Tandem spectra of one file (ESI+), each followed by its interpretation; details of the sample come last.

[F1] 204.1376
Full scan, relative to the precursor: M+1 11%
204.1377 100 C13H18NO+ precursor
189.1142 23 C12H15NO+•
188.1064 20 C12H14NO+ (CH4 lost)
Call: Likely formula C13H17NO ([M+H]+, ion C13H18NO+). Estimated probability 0.86. Retention 0.3 min. Energy setting: 35.

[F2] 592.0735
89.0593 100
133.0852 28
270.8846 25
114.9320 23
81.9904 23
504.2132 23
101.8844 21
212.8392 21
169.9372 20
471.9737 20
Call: No annotation. Retention 2.3 min. Energy setting: 35.

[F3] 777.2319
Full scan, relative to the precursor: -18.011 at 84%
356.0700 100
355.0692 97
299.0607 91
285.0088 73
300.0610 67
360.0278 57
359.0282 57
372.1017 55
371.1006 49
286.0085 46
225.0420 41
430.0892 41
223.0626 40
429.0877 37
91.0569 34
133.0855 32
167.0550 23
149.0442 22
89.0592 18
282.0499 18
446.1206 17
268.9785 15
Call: Reads as siloxane background ion. Estimated probability 0.95. Retention 1.6 min. Energy setting: 35.

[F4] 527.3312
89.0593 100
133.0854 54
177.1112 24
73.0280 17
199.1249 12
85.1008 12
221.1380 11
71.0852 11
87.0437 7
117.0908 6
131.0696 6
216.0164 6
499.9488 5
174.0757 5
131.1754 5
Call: Formula candidates: C27H47N2O8+ (score 0.48, explains 82%). Retention 2.3 min. Energy setting: 35.

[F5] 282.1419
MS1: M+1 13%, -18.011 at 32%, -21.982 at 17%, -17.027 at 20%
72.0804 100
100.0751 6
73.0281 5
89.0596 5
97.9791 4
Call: Formula candidates: C11H21N3NaO4+ (score 0.17, explains 89%). Retention 2.9 min. Energy setting: 35.

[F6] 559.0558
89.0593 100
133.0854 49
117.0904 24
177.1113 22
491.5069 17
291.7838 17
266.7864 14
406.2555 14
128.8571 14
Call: Formula candidates: C21H19O18+ (score 0.66, explains 58%). Retention 2.3 min. Energy setting: 35.

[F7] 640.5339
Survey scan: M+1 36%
89.0592 100
623.5075 92 C34H71O9+ (NH3 lost)
133.0854 63
640.5336 59 C34H74NO9+ precursor
177.1115 33
371.2277 25
85.1007 24 C6H13+
385.3672 19
341.3404 15 C22H45O2+
636.1122 12
284.8064 10
165.7925 10
103.9738 9
100.9430 9
Call: [M+NH4]+ of C34H70O9; a weak lead is CCCCCCCCCCCCCCCCCCOCCOCCOCCOCCOCCOCCOCCOCCO or something close to it. Class: Organooxygen compounds. Estimated probability 0.59. Retention 1.8 min. Energy setting: 35.
Ranked candidates for C34H70O9 [M+NH4]+: CCCCCCCCCCCCCCCCCCOCCOCCOCCOCCOCCOCCOCCOCCO, p=0.59; other, p=0.41

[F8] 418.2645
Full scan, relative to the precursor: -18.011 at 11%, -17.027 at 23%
89.0592 100 C4H9O2+
133.0853 54 C6H13O3+
401.2372 50 C17H37O10+ (NH3 lost)
263.9897 20
277.9000 19
264.9392 18
385.9473 18
105.9733 18
376.2376 18
310.3482 16
Call: Likely formula C17H36O10 ([M+NH4]+, ion C17H40NO10+). Class: Glycerolipids. A better scan would help confirm this. Estimated probability 0.90. Retention 3.0 min. Energy setting: 35.
Ranked candidates for C17H36O10 [M+NH4]+: OCCOCCOCCOCCOCCOCC(O)COCCOCCO (in silico), p=0.07; OCCOCCOCCOCCOCC(O)COCCOCCOCCO (in silico), p=0.06; other, p=0.87

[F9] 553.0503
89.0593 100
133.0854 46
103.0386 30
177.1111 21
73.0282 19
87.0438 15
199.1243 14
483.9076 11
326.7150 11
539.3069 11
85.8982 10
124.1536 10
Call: No confident match or formula. The spectrum may be mixed. Retention 2.4 min. Energy setting: 35.

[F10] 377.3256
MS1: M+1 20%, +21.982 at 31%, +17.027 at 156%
89.0593 100
71.0851 54 C5H11+
195.1220 53 C8H19O5+ (C13H26 lost)
133.0853 44
85.1007 43 C6H13+
227.2000 19
377.3242 16 C21H45O5+ precursor
71.0873 11
85.1035 11
177.1118 10
107.0695 8 C4H11O3+
153.9403 8
250.1103 8
135.8793 7
107.8743 7
63.0428 7
150.0979 7
340.2041 7
Call: [M+H]+ of C21H44O5; a weak lead is 2-[2-[2-(2-tridecoxyethoxy)ethoxy]ethoxy]ethanol, CCCCCCCCCCCCCOCCOCCOCCOCCO or something close to it. Class: Organooxygen compounds. Estimated probability 0.55. Retention 1.8 min. Energy setting: 35.
Ranked candidates for C21H44O5 [M+H]+: 2-[2-[2-(2-tridecoxyethoxy)ethoxy]ethoxy]ethanol, CCCCCCCCCCCCCOCCOCCOCCOCCO, p=0.55; other, p=0.45

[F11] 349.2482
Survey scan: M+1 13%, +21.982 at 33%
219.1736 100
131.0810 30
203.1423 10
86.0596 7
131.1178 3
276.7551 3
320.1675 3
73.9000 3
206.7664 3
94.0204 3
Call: Formula candidates: C20H33N2O3+ (score 0.78, explains 73%). The first would be C20H32N2O3 as [M+H]+. Assuming C20H33N2O3+: peaks explained: 219.1736 C15H23O+, 203.1423 C14H19O+, 131.0810 C5H11N2O2+, 86.0596 C4H8NO+. Retention 2.8 min. Energy setting: 35.

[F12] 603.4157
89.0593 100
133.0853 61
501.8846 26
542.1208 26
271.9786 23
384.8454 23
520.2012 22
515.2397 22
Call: Unassigned. The spectrum may be mixed. Retention 2.4 min. Energy setting: 35.

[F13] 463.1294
299.0609 100 C16H9F2N2O2+ (C7H13FOS lost)
87.0436 46 C4H7O2+
355.0700 46
225.0424 45
223.0631 44
71.0852 39 C5H11+
85.1008 30 C6H13+
91.0569 28 C4H11S+
69.0695 26 C5H9+
89.0591 25
308.1524 21
348.7905 21
111.8806 21
385.1527 20
Call: Ion formula probably C23H22F3N2O3S+. Estimated probability 0.70. The spectrum may be mixed. Retention 1.7 min. Energy setting: 35.

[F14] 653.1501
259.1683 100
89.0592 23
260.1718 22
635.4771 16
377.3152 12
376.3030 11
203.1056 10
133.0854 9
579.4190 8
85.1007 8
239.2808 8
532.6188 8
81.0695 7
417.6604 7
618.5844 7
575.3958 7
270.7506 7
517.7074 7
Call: Formula candidates: C20H33N2O22+ (score 0.10, explains 49%). Retention 1.7 min. Energy setting: 35.

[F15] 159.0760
98.0597 100 C5H8NO+ (CH3NO2 lost)
56.0492 45 C3H6N+ (C3H5NO3 lost)
70.0648 44 C4H8N+ (C2H3NO3 lost)
55.0175 42 C3H3O+ (C3H8N2O2 lost)
116.0701 22 C5H10NO2+ (HNCO lost)
139.9278 21
152.8484 19
139.0545 18
92.0731 18
71.0489 17 C4H7O+ (C2H4N2O2 lost)
Call: Likely formula C6H10N2O3 ([M+H]+, ion C6H11N2O3+). Estimated probability 0.84. Retention 2.7 min. Energy setting: 35.

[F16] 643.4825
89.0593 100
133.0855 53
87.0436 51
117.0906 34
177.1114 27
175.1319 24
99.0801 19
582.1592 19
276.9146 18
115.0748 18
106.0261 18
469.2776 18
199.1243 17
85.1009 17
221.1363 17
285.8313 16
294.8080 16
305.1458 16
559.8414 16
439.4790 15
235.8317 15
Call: No confident match or formula. Retention 1.7 min. Energy setting: 35.

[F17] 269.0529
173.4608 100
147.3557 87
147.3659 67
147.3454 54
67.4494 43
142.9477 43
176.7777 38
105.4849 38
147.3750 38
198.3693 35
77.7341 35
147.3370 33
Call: The ion is C12H10N2NaO4+. Another ion of the same compound would help confirm this. Much of the strong signal is not assigned to this ion. The spectrum may be mixed. Retention 2.9 min. Energy setting: 35.

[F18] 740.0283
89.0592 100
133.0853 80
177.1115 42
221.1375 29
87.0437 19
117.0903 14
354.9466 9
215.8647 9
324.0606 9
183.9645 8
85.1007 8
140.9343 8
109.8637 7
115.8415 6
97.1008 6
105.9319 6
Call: Unassigned. Retention 2.1 min. Energy setting: 35.

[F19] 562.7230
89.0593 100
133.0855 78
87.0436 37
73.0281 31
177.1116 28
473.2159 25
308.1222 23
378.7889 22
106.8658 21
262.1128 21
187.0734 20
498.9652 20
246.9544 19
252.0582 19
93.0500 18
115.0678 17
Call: No annotation. Retention 2.3 min. Energy setting: 35.

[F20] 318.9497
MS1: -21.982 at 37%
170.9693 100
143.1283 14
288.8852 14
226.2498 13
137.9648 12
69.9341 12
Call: Reads as inorganic or metal-containing ion. Estimated probability 0.65. Retention 2.8 min. Energy setting: 35.

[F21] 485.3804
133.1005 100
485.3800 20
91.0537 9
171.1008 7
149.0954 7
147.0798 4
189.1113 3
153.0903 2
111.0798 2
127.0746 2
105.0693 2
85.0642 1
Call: Formula candidates: C26H54NaO6+ (score 0.35, explains 100%). The spectrum may be mixed. Retention 1.7 min. Energy setting: 35.

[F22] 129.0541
55.0176 100 C3H3O+ (C3H6O2 lost)
57.0332 44 C3H5O+ (C3H4O2 lost)
112.0864 16
81.7333 16
81.4107 14
Call: Likely formula C6H8O3 ([M+H]+, ion C6H9O3+). Estimated probability 0.74. Retention 3.6 min. Energy setting: 35.
Ranked candidates for C6H8O3 [M+H]+: oxiran-2-ylmethyl prop-2-enoate, C=CC(=O)OCC1CO1, p=0.23; other, p=0.77

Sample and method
Sample origin: Homo sapiens
MS platform: Obitrap ID-X Tribrid
Method: HILIC, positive ESI, metabolomics
Clinical group: deceased body donor
Material: tibial bone
Time: 2-10 days (fresh, pre-placement)
Decomposition stage: Fresh
Project: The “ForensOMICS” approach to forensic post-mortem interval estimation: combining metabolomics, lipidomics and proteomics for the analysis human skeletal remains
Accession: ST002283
